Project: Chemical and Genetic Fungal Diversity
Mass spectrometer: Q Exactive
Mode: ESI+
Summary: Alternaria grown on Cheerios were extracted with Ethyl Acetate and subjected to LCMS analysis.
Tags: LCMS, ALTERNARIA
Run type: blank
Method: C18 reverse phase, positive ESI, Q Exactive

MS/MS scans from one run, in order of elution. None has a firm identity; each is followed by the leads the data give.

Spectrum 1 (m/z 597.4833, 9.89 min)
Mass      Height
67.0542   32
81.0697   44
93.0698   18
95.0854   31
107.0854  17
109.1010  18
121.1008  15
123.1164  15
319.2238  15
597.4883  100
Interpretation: Tentative composition C39H65O4+. Another ion of the same compound would help confirm this.
Assigned peaks: 67.0542 C5H7+; 81.0697 C6H9+; 93.0698 C7H9+; 95.0854 C7H11+; 107.0854 C8H11+; 109.1010 C8H13+; 121.1008 C9H13+; 123.1164 C9H15+; 597.4883 C39H65O4+ precursor

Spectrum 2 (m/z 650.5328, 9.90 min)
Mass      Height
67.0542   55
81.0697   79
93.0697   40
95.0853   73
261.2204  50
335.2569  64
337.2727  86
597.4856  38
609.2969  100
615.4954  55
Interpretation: The ion is C39H72NO6+. Class: Glycerolipids. This scan alone may not settle the call.
Assigned peaks: 67.0542 C5H7+; 81.0697 C6H9+; 93.0697 C7H9+; 95.0853 C7H11+; 261.2204 C18H29O+; 335.2569 C21H35O3+; 337.2727 C21H37O3+; 597.4856 C39H65O4+ (2 H2O + NH3 lost); 615.4954 C39H67O5+ (H2O + NH3 lost)

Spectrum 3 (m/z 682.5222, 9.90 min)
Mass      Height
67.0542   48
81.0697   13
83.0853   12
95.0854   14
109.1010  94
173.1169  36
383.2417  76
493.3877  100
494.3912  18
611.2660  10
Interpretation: Tentative composition C39H72NO8+.
Assigned peaks: 67.0542 C5H7+; 81.0697 C6H9+; 83.0853 C6H11+; 95.0854 C7H11+; 109.1010 C8H13+; 173.1169 C9H17O3+; 383.2417 C21H35O6+; 493.3877 C30H53O5+

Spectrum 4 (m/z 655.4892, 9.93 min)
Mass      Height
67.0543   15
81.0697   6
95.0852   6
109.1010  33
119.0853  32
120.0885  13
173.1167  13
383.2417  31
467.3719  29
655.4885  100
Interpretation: Tentative composition C39H68NaO6+.
Assigned peaks: 67.0543 C5H7+; 81.0697 C6H9+; 95.0852 C7H11+; 109.1010 C8H13+; 119.0853 C9H11+; 173.1167 C9H17O3+; 383.2417 C21H35O6+; 467.3719 C28H51O5+; 655.4885 C39H68NaO6+ precursor

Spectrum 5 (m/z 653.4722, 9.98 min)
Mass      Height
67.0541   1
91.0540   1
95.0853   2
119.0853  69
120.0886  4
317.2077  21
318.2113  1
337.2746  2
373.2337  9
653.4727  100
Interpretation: Ion C39H66NaO6+, likely [M+Na]+ of C39H66O6; structure open.
Assigned peaks: 119.0853 C9H11+; 317.2077 C18H30NaO3+; 373.2337 C21H34NaO4+; 653.4727 C39H66NaO6+ precursor

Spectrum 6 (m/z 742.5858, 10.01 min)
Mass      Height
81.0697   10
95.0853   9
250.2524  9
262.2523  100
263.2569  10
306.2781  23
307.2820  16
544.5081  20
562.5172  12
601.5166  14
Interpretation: By mass alone: 95.0853 C7H11+, 81.0697 C6H9+. Formula: undetermined. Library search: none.

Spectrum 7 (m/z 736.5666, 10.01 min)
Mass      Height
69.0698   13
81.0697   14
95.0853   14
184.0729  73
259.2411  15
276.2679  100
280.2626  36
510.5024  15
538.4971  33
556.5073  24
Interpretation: By mass alone: 95.0853 C7H11+, 81.0697 C6H9+, 69.0698 C5H9+. Formula: undetermined. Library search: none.

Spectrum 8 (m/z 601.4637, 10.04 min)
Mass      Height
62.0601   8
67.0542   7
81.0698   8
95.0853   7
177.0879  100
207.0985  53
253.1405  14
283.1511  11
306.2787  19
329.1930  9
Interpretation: By mass alone: 95.0853 C7H11+, 81.0698 C6H9+, 67.0542 C5H7+, 62.0601 C2H8NO+. Formula: undetermined. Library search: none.
